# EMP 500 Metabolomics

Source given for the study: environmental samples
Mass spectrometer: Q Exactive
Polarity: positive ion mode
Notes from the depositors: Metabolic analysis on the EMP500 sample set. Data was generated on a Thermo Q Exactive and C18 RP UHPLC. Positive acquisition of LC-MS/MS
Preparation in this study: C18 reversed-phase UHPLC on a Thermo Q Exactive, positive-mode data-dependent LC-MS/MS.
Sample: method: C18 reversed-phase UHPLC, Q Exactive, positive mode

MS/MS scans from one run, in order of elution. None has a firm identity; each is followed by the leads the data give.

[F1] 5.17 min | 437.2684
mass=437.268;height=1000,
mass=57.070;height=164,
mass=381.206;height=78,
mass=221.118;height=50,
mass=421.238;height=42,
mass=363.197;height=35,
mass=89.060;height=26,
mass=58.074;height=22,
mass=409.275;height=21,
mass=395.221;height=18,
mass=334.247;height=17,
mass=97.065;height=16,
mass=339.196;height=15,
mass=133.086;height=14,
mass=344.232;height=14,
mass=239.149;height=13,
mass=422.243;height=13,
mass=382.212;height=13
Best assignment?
Ion formula probably C28H37O4+. This scan alone may not settle the call. (p = 0.60).
Chance of each structure for C28H36O4 [M+H]+: 0.15 Azadirone, CC(=O)OC1CC2C(C)(C)C(=O)C=CC2(C)C2CCC3(C)C(=CCC3c3ccoc3)C12C; 0.85 something else
Peak formulas, by exact mass: m/z 437.268 precursor; m/z 421.238 C27H33O4+ loss of CH4; m/z 409.275 C27H37O3+ loss of CO; m/z 395.221 C25H31O4+ loss of C3H6; m/z 381.206 C24H29O4+ loss of C4H8; m/z 363.197 C24H27O3+ loss of C4H10O; m/z 339.196 C22H27O3+ loss of C6H10O; m/z 221.118 C13H17O3+; m/z 97.065 C6H9O+; m/z 57.070 C4H9+

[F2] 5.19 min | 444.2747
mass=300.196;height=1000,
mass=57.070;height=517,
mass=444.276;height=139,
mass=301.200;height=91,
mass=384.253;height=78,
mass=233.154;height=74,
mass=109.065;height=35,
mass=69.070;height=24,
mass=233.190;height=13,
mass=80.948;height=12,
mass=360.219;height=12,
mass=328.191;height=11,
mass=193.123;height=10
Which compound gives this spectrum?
Ion formula probably C26H38NO5+. (p = 0.56).
Peak formulas, by exact mass: m/z 444.276 precursor; m/z 384.253 C24H34NO3+ loss of C2H4O2; m/z 300.196 C19H26NO2+; m/z 233.154 C15H21O2+; m/z 57.070 C4H9+

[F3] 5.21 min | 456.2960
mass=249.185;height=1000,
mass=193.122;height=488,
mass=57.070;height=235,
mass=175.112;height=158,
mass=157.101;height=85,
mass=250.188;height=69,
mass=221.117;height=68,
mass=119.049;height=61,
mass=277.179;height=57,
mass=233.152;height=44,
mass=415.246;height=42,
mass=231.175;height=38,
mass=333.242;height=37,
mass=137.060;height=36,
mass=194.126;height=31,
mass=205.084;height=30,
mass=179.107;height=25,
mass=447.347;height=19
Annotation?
Ion formula probably C24H42NO7+. This ion alone may not settle the call. (p = 0.66).
Peak formulas, by exact mass: m/z 277.179 C17H25O3+; m/z 249.185 C16H25O2+; m/z 221.117 C13H17O3+; m/z 193.122 C12H17O2+; m/z 175.112 C12H15O+; m/z 157.101 C12H13+; m/z 119.049 C8H7O+; m/z 57.070 C4H9+

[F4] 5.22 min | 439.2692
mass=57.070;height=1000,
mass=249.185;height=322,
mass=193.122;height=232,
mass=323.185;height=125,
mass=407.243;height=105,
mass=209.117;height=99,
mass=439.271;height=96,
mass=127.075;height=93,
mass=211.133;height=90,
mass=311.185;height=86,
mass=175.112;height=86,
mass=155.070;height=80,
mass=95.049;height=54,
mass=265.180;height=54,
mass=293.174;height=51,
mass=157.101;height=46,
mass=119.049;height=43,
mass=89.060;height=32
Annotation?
C24H39O7+; most likely C24H38O7 as [M+H]+. No structure assigned. (p = 0.71).
Peak formulas, by exact mass: m/z 439.271 precursor; m/z 407.243 C23H35O6+ loss of CH4O; m/z 323.185 C18H27O5+; m/z 311.185 C17H27O5+; m/z 293.174 C17H25O4+; m/z 265.180 C16H25O3+; m/z 249.185 C16H25O2+; m/z 211.133 C12H19O3+; m/z 209.117 C12H17O3+; m/z 193.122 C12H17O2+; m/z 175.112 C12H15O+; m/z 157.101 C12H13+; m/z 155.070 C8H11O3+; m/z 127.075 C7H11O2+; m/z 119.049 C8H7O+; m/z 95.049 C6H7O+; m/z 57.070 C4H9+

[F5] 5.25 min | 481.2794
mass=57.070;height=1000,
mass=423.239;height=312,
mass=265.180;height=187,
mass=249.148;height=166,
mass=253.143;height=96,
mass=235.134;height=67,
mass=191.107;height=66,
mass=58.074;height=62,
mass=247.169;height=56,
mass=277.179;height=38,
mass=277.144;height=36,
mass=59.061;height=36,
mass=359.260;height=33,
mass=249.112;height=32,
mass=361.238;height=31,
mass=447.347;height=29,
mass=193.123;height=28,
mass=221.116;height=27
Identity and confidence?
Ion formula probably C26H41O8+. This ion alone may not settle the call. (p = 0.79).
Peak formulas, by exact mass: m/z 423.239 C23H35O7+ loss of C3H6O; m/z 265.180 C16H25O3+; m/z 253.143 C14H21O4+; m/z 249.148 C15H21O3+; m/z 247.169 C16H23O2+; m/z 235.134 C14H19O3+; m/z 191.107 C12H15O2+; m/z 57.070 C4H9+

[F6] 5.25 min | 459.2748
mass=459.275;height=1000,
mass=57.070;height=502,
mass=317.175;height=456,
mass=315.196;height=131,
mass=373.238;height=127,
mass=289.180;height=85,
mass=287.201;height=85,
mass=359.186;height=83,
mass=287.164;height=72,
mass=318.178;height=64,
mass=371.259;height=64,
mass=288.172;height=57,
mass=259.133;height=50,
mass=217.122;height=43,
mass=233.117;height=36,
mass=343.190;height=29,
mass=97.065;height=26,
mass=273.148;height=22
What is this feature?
Ion formula probably C27H39O6+. (p = 0.65).
Peak formulas, by exact mass: m/z 459.275 precursor; m/z 373.238 C23H33O4+ loss of C4H6O2; m/z 371.259 C24H35O3+ loss of C3H4O3; m/z 359.186 C21H27O5+; m/z 343.190 C21H27O4+; m/z 317.175 C19H25O4+; m/z 315.196 C20H27O3+; m/z 289.180 C18H25O3+; m/z 288.172 C18H24O3+•; m/z 287.201 C19H27O2+; m/z 287.164 C18H23O3+; m/z 273.148 C17H21O3+; m/z 259.133 C16H19O3+; m/z 233.117 C14H17O3+; m/z 217.122 C14H17O2+; m/z 97.065 C6H9O+; m/z 57.070 C4H9+

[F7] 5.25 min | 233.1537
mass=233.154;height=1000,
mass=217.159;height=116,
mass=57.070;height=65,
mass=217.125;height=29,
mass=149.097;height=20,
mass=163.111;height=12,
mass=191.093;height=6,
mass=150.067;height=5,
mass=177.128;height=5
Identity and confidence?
Composition C15H21O2+; not identified further.

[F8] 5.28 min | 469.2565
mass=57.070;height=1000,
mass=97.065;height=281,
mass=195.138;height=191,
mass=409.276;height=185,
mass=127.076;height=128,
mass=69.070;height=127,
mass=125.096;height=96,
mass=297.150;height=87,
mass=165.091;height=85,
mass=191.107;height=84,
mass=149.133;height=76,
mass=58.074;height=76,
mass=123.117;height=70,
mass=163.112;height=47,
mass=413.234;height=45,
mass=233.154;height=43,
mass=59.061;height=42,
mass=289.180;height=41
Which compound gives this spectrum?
Small ions: 149.133 C11H17+, 123.117 C9H15+, 69.070 C5H9+, 57.070 C4H9+. Ranked ion formulas (unconfirmed): C28H37O6+ (score 0.18, explains 90%).

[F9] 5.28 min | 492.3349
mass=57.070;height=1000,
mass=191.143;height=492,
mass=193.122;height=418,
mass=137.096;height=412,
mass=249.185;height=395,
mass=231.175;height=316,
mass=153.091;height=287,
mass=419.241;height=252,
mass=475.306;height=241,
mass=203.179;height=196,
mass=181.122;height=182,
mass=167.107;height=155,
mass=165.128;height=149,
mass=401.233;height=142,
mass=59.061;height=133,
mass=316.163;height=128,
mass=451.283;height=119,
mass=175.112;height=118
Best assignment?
Neutral losses: NH3 to 475.306. Small ions: 59.061 C2H7N2+, 57.070 C4H9+. Ranked ion formulas (unconfirmed): C29H42N5O2+ (score 0.39, explains 88%); C28H46NO6+ (score 0.21, explains 85%).

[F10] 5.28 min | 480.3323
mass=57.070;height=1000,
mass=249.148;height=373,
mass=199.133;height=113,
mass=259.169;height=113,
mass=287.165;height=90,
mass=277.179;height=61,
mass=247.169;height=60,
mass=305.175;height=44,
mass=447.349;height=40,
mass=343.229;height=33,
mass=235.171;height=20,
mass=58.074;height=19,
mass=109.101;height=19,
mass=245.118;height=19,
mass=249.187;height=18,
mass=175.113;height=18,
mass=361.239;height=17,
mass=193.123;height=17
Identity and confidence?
Ion formula probably C27H46NO6+. (p = 0.74).
Peak formulas, by exact mass: m/z 305.175 C18H25O4+; m/z 277.179 C17H25O3+; m/z 259.169 C17H23O2+; m/z 249.148 C15H21O3+; m/z 247.169 C16H23O2+; m/z 199.133 C11H19O3+; m/z 57.070 C4H9+

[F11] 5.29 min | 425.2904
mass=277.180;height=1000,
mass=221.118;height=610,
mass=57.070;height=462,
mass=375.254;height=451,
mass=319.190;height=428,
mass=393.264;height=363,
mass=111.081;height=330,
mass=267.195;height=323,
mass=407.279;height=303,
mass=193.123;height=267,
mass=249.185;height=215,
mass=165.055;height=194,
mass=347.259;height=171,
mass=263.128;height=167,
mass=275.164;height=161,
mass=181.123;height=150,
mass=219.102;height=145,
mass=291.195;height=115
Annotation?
C24H41O6+; most likely C24H40O6 as [M+H]+. No structure assigned. (p = 0.83).
Peak formulas, by exact mass: m/z 407.279 C24H39O5+ loss of H2O; m/z 393.264 C23H37O5+ loss of CH4O; m/z 375.254 C23H35O4+ loss of CH6O2; m/z 347.259 C22H35O3+ loss of C2H6O3; m/z 291.195 C18H27O3+; m/z 277.180 C17H25O3+; m/z 267.195 C16H27O3+; m/z 249.185 C16H25O2+; m/z 221.118 C13H17O3+; m/z 219.102 C13H15O3+; m/z 193.123 C12H17O2+; m/z 181.123 C11H17O2+; m/z 165.055 C9H9O3+; m/z 111.081 C7H11O+; m/z 57.070 C4H9+

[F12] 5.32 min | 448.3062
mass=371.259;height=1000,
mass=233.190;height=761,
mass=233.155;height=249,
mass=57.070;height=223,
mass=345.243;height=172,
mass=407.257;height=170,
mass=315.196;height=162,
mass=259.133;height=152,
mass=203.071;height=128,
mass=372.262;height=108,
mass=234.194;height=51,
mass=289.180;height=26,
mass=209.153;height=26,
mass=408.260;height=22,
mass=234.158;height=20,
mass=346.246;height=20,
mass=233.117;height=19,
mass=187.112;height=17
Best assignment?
C26H42NO5+; most likely C26H38O5 as [M+NH4]+. No structure assigned. (p = 0.88).
Peak formulas, by exact mass: m/z 371.259 C24H35O3+ loss of C2H7NO2; m/z 345.243 C22H33O3+; m/z 315.196 C20H27O3+; m/z 259.133 C16H19O3+; m/z 233.190 C16H25O+; m/z 233.155 C15H21O2+; m/z 203.071 C12H11O3+; m/z 57.070 C4H9+

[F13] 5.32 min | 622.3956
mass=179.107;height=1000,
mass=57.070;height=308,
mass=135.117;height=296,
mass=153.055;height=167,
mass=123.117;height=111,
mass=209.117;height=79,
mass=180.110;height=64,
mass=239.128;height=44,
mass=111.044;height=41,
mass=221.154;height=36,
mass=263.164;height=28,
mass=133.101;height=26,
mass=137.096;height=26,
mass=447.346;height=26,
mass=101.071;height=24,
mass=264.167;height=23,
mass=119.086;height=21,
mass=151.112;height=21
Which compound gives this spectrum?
Small ions: 135.117 C10H15+, 123.117 C9H15+, 57.070 C4H9+.

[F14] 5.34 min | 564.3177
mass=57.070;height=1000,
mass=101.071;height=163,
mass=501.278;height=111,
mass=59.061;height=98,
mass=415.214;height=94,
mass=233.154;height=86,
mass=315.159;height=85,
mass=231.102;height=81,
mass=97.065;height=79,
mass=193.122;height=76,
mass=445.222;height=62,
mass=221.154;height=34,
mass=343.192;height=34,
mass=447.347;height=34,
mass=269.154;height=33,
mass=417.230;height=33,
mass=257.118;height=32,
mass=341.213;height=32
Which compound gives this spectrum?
Small ions: 101.071 C4H9N2O+, 59.061 C2H7N2+, 57.070 C4H9+.

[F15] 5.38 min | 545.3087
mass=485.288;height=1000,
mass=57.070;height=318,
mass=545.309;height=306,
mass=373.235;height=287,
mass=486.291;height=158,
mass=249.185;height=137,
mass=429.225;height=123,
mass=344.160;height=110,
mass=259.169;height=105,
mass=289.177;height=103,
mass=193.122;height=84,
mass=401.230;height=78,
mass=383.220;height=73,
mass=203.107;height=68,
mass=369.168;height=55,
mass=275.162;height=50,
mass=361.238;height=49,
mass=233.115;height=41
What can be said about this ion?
Ion formula probably C29H46NaO8+. (p = 0.59).
Peak formulas, by exact mass: m/z 545.309 precursor; m/z 485.288 C27H42NaO6+ loss of C2H4O2; m/z 429.225 C23H34NaO6+; m/z 383.220 C22H32NaO4+; m/z 369.168 C20H26NaO5+; m/z 344.160 C18H25NaO5+•; m/z 289.177 C16H26NaO3+; m/z 275.162 C15H24NaO3+; m/z 259.169 C17H23O2+; m/z 249.185 C16H25O2+; m/z 233.115 C12H18NaO3+; m/z 203.107 C13H15O2+; m/z 193.122 C12H17O2+; m/z 57.070 C4H9+

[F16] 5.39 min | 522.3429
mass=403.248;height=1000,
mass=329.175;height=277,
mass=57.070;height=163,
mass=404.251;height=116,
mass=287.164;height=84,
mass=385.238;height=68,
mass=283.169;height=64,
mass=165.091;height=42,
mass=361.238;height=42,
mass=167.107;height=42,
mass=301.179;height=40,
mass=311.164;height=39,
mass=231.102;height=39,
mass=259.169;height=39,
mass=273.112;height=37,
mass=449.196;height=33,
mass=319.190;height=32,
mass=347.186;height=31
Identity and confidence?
C29H48NO7+; most likely C29H44O7 as [M+NH4]+. No structure assigned. This ion alone may not settle the call. (p = 0.85).
Peak formulas, by exact mass: m/z 403.248 C24H35O5+; m/z 361.238 C22H33O4+; m/z 287.164 C18H23O3+; m/z 283.169 C19H23O2+; m/z 167.107 C10H15O2+; m/z 165.091 C10H13O2+; m/z 57.070 C4H9+

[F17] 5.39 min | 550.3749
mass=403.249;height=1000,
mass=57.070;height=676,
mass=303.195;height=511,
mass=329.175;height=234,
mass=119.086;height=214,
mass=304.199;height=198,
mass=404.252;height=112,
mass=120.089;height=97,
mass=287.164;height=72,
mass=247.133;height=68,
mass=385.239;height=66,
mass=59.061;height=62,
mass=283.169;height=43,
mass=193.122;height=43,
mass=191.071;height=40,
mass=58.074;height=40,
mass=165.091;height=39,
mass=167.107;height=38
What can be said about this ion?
C31H52NO7+; most likely C31H48O7 as [M+NH4]+. No structure assigned. This scan alone may not settle the call. (p = 0.83).
Peak formulas, by exact mass: m/z 403.249 C24H35O5+; m/z 303.195 C19H27O3+; m/z 287.164 C18H23O3+; m/z 283.169 C19H23O2+; m/z 247.133 C15H19O3+; m/z 193.122 C12H17O2+; m/z 119.086 C9H11+; m/z 57.070 C4H9+

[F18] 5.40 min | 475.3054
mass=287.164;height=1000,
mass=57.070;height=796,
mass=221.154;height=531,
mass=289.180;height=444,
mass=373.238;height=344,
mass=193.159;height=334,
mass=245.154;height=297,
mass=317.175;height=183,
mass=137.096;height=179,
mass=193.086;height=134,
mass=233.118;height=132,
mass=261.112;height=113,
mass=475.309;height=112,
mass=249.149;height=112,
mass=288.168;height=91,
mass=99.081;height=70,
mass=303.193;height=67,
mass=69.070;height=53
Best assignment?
Ion formula probably C28H43O6+. (p = 0.57).
Peak formulas, by exact mass: m/z 475.309 precursor; m/z 373.238 C23H33O4+; m/z 317.175 C19H25O4+; m/z 289.180 C18H25O3+; m/z 287.164 C18H23O3+; m/z 261.112 C15H17O4+; m/z 249.149 C15H21O3+; m/z 245.154 C16H21O2+; m/z 233.118 C14H17O3+; m/z 221.154 C14H21O2+; m/z 193.159 C13H21O+; m/z 193.086 C11H13O3+; m/z 137.096 C9H13O+; m/z 99.081 C6H11O+; m/z 69.070 C5H9+; m/z 57.070 C4H9+

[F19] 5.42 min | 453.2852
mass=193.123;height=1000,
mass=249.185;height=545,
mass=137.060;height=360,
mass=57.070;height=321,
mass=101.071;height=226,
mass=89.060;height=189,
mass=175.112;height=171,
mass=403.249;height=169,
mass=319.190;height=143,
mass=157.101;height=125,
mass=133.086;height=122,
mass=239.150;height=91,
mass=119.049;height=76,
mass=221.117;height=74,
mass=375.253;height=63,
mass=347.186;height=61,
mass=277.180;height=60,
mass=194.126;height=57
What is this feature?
Small ions: 157.101 C12H13+, 101.071 C4H9N2O+, 89.060 C4H9O2+, 57.070 C4H9+.

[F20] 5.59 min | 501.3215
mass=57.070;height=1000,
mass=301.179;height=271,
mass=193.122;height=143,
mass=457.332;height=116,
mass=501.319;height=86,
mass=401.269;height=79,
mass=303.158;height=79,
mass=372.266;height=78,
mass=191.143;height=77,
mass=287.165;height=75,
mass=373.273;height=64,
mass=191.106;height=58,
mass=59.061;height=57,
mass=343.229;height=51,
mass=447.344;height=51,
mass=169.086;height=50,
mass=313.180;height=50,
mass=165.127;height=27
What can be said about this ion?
Ion formula probably C30H45O6+. (p = 0.81).
Peak formulas, by exact mass: m/z 501.319 precursor; m/z 457.332 C29H45O4+ loss of CO2; m/z 401.269 C25H37O4+; m/z 373.273 C24H37O3+; m/z 343.229 C22H31O3+; m/z 313.180 C20H25O3+; m/z 303.158 C18H23O4+; m/z 301.179 C19H25O3+; m/z 287.165 C18H23O3+; m/z 193.122 C12H17O2+; m/z 191.143 C13H19O+; m/z 191.106 C12H15O2+; m/z 169.086 C9H13O3+; m/z 57.070 C4H9+

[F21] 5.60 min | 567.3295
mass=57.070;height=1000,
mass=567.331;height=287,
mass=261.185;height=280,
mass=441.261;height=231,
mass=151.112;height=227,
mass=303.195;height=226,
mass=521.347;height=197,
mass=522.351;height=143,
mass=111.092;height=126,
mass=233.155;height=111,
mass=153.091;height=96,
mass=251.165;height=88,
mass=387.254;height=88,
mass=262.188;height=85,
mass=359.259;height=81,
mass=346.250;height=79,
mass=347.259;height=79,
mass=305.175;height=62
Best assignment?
Small ions: 111.092 C6H11N2+, 57.070 C4H9+.

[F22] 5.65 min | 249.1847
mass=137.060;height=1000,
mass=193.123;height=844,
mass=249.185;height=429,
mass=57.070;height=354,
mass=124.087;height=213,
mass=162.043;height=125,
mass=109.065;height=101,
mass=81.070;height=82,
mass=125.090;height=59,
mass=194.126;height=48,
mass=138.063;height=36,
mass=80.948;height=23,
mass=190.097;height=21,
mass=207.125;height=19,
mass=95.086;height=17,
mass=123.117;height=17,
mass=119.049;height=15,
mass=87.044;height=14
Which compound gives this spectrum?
[M+H]+ of C16H24O2; best candidate, uncertain: 3',5'-Bis(tert-butyl)-4'-hydroxyacetophenone, CC(=O)c1cc(C(C)(C)C)c(O)c(C(C)(C)C)c1. (p = 0.69).
Chance of each structure for C16H24O2 [M+H]+: 0.69 3',5'-Bis(tert-butyl)-4'-hydroxyacetophenone, CC(=O)c1cc(C(C)(C)C)c(O)c(C(C)(C)C)c1; 0.06 methyl 3,5-ditert-butylbenzoate, COC(=O)c1cc(C(C)(C)C)cc(C(C)(C)C)c1; 0.04 3,5-ditert-butyl-2-methoxybenzaldehyde, COc1c(C=O)cc(C(C)(C)C)cc1C(C)(C)C; 0.21 something else
Peak formulas, by exact mass: m/z 249.185 precursor; m/z 193.123 C12H17O2+ loss of C4H8; m/z 137.060 C8H9O2+; m/z 109.065 C7H9O+; m/z 81.070 C6H9+; m/z 57.070 C4H9+

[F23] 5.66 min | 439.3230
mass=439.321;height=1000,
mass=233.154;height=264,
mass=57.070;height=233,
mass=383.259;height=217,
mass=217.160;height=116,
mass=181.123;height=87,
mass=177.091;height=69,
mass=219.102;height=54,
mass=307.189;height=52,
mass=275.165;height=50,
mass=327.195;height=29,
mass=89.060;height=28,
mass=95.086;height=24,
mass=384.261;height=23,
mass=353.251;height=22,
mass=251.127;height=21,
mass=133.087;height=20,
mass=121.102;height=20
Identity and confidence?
C29H43O3+; most likely C29H42O3 as [M+H]+. No structure assigned. (p = 0.89).
Chance of each structure for C29H42O3 [M+H]+: 0.34 bis(3,5-ditert-butyl-4-hydroxyphenyl)methanone, CC(C)(C)c1cc(C(=O)c2cc(C(C)(C)C)c(O)c(C(C)(C)C)c2)cc(C(C)(C)C)c1O; 0.10 (2,4-ditert-butylphenyl) 3,5-ditert-butyl-4-hydroxybenzoate, CC(C)(C)c1ccc(OC(=O)c2cc(C(C)(C)C)c(O)c(C(C)(C)C)c2)c(C(C)(C)C)c1; 0.07 bis(2,5-ditert-butyl-4-hydroxyphenyl)methanone, CC(C)(C)c1cc(C(=O)c2cc(C(C)(C)C)c(O)cc2C(C)(C)C)c(C(C)(C)C)cc1O; 0.06 bis(2,6-ditert-butyl-4-hydroxyphenyl)methanone, CC(C)(C)c1cc(O)cc(C(C)(C)C)c1C(=O)c1c(C(C)(C)C)cc(O)cc1C(C)(C)C; 0.43 something else
Peak formulas, by exact mass: m/z 439.321 precursor; m/z 383.259 C25H35O3+ loss of C4H8; m/z 327.195 C21H27O3+; m/z 275.165 C17H23O3+; m/z 233.154 C15H21O2+; m/z 219.102 C13H15O3+; m/z 217.160 C15H21O+; m/z 181.123 C11H17O2+; m/z 177.091 C11H13O2+; m/z 121.102 C9H13+; m/z 95.086 C7H11+; m/z 57.070 C4H9+

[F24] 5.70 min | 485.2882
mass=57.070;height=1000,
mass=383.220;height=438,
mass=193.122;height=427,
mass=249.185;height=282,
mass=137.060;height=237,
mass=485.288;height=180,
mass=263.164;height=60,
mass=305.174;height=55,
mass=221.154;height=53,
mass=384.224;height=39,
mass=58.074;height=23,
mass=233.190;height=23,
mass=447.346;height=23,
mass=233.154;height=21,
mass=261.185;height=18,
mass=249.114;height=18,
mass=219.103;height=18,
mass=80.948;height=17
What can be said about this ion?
Small ions: 57.070 C4H9+. Ranked ion formulas (unconfirmed): C29H41O6+ (score 0.26, explains 85%).

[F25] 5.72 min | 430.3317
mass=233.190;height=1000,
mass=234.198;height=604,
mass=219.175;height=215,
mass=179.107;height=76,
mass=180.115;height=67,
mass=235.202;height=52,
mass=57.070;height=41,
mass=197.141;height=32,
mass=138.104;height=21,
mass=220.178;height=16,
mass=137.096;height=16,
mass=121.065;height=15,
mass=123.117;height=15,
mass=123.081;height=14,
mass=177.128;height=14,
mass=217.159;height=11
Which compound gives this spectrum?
Ion formula probably C27H44NO3+. (p = 0.66).
Peak formulas, by exact mass: m/z 234.198 C16H26O+•; m/z 233.190 C16H25O+; m/z 219.175 C15H23O+; m/z 179.107 C11H15O2+; m/z 57.070 C4H9+
